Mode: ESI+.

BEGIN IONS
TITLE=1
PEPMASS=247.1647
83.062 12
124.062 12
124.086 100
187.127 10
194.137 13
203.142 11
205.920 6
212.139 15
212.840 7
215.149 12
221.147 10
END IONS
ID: Ion formula probably C12H19N6+. A better scan would help confirm this. RT 299 s.
Peak formulas, by exact mass: 124.086 = C6H10N3+; 83.062 = C4H7N2+

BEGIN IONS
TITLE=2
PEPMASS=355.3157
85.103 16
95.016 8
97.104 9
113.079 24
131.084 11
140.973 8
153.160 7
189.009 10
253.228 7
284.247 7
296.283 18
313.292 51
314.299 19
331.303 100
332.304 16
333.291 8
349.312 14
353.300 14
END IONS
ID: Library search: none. No confident formula. By mass alone: 85.103 C6H13+. RT 332 s.

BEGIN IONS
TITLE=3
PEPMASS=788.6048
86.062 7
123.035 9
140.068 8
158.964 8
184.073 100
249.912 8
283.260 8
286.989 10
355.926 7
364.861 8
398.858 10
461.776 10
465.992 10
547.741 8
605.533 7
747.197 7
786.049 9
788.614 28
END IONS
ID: Ion formula probably C44H85NO8P+. The selected precursor is its M+2 isotope peak. RT 444 s.

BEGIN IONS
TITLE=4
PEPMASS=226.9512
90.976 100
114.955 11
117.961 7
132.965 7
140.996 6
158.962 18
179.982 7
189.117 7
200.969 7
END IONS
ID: Likely salt cluster ion: C3HO4F3Na3+. A better scan would help confirm this. RT 450 s.

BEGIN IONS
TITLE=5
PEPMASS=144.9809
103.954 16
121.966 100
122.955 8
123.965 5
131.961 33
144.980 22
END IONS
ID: Reads as inorganic or metal-containing ion. RT 446 s.

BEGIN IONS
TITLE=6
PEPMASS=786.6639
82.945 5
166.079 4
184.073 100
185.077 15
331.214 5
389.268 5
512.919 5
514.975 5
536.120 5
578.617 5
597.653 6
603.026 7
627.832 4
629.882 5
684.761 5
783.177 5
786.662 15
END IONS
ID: A weak lead: SM 40:2;O2, C45H89N2O6P, [M+H]+. The selected precursor is its M+1 isotope peak. RT 301 s.

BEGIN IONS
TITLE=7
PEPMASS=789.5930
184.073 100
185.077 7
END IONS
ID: C46H82N2O6P+; most likely C46H81N2O6P as [M+H]+. No structure assigned. Likely class: Sphingolipids. RT 352 s.
Peak formulas, by exact mass: 184.073 = C5H15NO4P+

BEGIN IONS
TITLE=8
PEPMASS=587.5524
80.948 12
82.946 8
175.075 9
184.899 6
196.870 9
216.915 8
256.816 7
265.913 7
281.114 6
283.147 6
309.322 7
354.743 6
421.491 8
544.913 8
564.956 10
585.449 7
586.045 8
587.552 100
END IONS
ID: Ion formula probably C36H72N2NaO2+. This ion alone may not settle the call. RT 314 s.

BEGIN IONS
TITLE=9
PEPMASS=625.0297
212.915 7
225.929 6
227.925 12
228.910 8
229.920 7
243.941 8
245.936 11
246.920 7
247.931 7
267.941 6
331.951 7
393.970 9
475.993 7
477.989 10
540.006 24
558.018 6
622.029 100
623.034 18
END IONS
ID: Reads as inorganic or metal-containing ion. RT 3 s.

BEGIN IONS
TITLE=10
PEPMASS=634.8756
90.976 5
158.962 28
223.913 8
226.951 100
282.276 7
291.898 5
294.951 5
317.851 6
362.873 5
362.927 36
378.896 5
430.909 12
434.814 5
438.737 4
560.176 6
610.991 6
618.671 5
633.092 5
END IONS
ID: Reads as inorganic or metal-containing ion. RT 449 s.

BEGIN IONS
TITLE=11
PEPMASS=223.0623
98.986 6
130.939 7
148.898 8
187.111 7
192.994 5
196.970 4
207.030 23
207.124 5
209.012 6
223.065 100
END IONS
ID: Reads as siloxane background ion. A better scan would help confirm this. RT 218 s.

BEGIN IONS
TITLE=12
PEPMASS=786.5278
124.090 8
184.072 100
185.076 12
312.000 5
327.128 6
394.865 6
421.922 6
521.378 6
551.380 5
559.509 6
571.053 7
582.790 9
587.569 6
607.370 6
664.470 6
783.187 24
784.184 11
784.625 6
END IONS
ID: Ion formula probably C42H77NO10P+. RT 388 s.
Peak formulas, by exact mass: 664.470 = C38H67NO6P+; 559.509 = C37H67O3+; 184.072 = C5H15NO4P+

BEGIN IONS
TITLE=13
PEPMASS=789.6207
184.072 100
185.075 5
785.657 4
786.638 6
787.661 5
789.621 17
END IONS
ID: A weak lead: PC 36:1, C44H86NO8P, [M+H]+. The selected precursor is its M+1 isotope peak. RT 350 s.

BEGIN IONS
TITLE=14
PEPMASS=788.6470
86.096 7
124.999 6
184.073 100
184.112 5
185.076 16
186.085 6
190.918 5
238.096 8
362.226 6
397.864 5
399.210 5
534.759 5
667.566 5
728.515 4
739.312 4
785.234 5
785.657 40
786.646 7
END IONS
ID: A weak lead: PC O-37:1, C45H90NO7P, [M+H]+. RT 301 s.
Peak formulas, by exact mass: 667.566 = C37H80O7P+; 184.112 = C13H14N+; 184.073 = C5H15NO4P+; 124.999 = C2H6O4P+; 86.096 = C5H12N+

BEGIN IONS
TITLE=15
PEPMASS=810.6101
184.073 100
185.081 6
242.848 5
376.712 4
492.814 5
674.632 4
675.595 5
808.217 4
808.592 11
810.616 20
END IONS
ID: Ion formula probably C46H85NO8P+. RT 316 s.
Peak formulas, by exact mass: 675.595 = C43H79O5+; 185.081 = C9H13O4+; 184.073 = C5H15NO4P+

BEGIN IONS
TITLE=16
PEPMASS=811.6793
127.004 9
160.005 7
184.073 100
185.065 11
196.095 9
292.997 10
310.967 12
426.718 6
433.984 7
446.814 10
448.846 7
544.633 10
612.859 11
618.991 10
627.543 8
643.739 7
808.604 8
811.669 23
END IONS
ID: Ion formula probably C47H92N2O6P+. A better scan would help confirm this. RT 297 s.
Peak formulas, by exact mass: 811.669 = C47H92N2O6P+ precursor; 196.095 = C10H14NO3+; 184.073 = C5H15NO4P+

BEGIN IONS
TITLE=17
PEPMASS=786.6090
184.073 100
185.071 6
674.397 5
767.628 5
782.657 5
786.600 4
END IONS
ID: Ion formula probably C44H85NO8P+. Likely class: Glycerophospholipids. A better scan would help confirm this. RT 308 s.
Peak formulas, by exact mass: 786.600 = C44H85NO8P+ precursor; 184.073 = C5H15NO4P+

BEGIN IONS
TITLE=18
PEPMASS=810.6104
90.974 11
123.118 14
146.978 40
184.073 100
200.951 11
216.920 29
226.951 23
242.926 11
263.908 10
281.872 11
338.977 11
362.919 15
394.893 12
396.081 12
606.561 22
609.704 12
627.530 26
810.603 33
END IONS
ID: Ion formula probably C46H85NO8P+. A better scan would help confirm this. RT 448 s.

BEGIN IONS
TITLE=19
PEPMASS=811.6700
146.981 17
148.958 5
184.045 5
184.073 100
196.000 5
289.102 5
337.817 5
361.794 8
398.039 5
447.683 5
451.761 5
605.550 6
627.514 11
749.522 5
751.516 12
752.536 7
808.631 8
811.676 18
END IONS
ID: C47H92N2O6P+; most likely C47H91N2O6P as [M+H]+. No structure assigned. Likely class: Sphingolipids. RT 361 s.
Peak formulas, by exact mass: 811.676 = C47H92N2O6P+ precursor; 627.514 = C37H72O5P+; 196.000 = C4H7NO6P+; 184.073 = C5H15NO4P+

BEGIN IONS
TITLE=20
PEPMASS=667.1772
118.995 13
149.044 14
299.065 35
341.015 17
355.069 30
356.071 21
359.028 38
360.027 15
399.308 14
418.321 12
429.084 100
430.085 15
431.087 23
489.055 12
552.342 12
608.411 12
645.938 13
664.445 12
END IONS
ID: Reads as siloxane background ion. A better scan would help confirm this. RT 364 s.

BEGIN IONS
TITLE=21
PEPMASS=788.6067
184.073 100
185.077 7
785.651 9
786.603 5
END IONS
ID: Ion formula probably C44H85NO8P+. The selected precursor is its M+2 isotope peak. RT 342 s.

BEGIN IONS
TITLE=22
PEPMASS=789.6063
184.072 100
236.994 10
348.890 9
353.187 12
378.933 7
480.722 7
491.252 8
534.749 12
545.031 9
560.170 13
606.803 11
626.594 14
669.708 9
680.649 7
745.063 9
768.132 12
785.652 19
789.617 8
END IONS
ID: Ion formula probably C43H84N2O8P+. The selected precursor is its M+2 isotope peak. RT 284 s.

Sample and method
Sample origin: Homo sapiens
Acquired on: maXis
Preparation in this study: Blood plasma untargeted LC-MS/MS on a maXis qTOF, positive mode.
Run details: clinical group: before antibiotics; treatment: probe drugs (omeprazole, dextromethorphan, caffeine, midazolam); material: blood plasma; time: 120 min after dosing; method: LC-MS/MS positive mode maXis
Data set: INN - Drug Metabolism Blood
Keywords: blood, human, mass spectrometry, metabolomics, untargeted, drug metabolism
